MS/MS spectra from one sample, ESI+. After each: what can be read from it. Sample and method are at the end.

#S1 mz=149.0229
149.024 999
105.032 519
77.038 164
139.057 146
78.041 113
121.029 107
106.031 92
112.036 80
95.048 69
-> Composition C8H5O3+; not identified further. A better scan would help confirm this. Retention time: 6.1 min.
Annotated peaks: 149.024: C8H5O3+ (precursor) | 121.029: C7H5O2+ loss of CO | 105.032: C7H5O+ loss of CO2 | 77.038: C6H5+ loss of C2O3

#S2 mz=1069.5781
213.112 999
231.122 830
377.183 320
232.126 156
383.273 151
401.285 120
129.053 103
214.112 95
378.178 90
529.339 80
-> C51H89O23+; most likely C51H88O23 as [M+H]+. No structure assigned. Retention time: 6.3 min.
Annotated peaks: 401.285: C29H37O+ | 383.273: C29H35+ | 377.183: C17H29O9+ | 231.122: C11H19O5+ | 213.112: C11H17O4+

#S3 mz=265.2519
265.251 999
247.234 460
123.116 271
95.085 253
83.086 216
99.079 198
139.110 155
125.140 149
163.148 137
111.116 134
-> Tentative composition C18H33O+. Retention time: 6.3 min.

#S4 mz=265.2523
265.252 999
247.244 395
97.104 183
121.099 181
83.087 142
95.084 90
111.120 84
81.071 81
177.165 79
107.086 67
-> Composition C18H33O+; not identified further. Retention time: 6.3 min.

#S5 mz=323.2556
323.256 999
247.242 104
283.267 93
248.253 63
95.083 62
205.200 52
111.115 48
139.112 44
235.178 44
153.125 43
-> Tentative composition C20H35O3+. A better scan would help confirm this. Retention time: 6.3 min.

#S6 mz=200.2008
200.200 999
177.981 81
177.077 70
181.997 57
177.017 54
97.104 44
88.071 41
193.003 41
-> Tentative composition C12H26NO+. Retention time: 6.4 min.

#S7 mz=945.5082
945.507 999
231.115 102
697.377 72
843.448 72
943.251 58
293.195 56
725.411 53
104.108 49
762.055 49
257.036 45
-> Tentative composition C45H78NaO19+. Another ion of the same compound would help confirm this. Retention time: 6.5 min.

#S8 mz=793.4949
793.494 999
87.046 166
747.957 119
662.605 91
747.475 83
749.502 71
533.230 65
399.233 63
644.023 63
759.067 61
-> Tentative composition C42H75NaO10P+. Another ion of the same compound would help confirm this. Retention time: 6.5 min.

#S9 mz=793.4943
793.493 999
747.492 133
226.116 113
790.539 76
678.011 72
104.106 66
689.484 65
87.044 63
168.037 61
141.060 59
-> Tentative composition C42H75NaO10P+. Another ion of the same compound would help confirm this. Retention time: 6.5 min.

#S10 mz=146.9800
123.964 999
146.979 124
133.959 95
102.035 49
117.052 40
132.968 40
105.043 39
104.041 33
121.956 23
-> Reads as inorganic or metal-containing ion. Retention time: 6.6 min.

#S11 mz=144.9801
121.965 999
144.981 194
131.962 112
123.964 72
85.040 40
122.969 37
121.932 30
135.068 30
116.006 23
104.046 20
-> Reads as inorganic or metal-containing ion. Retention time: 6.7 min.

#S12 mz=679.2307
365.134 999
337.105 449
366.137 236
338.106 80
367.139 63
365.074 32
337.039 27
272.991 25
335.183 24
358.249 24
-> Tentative formulas, best first: C26H39N4O17+, score 0.17. Retention time: 6.8 min.

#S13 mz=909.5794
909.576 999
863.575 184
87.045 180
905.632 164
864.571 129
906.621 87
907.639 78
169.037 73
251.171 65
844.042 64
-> Mass differences fit CH2O2 to 863.575. By mass alone: 87.045 C4H7O2+. Retention time: 6.9 min.

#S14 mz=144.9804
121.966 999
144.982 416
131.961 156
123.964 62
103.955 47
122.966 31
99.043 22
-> Reads as inorganic or metal-containing ion. Retention time: 6.9 min.

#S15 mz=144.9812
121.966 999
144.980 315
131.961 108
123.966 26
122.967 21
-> Reads as inorganic or metal-containing ion. Retention time: 7.0 min.

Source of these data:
Organism: Homo sapiens
MS platform: impact
Extract: ethanol-water (9:1)
Material: feces
Clinical group: healthy
Time: day 24
Method: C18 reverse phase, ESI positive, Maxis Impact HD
Title: Malawi Legume Study
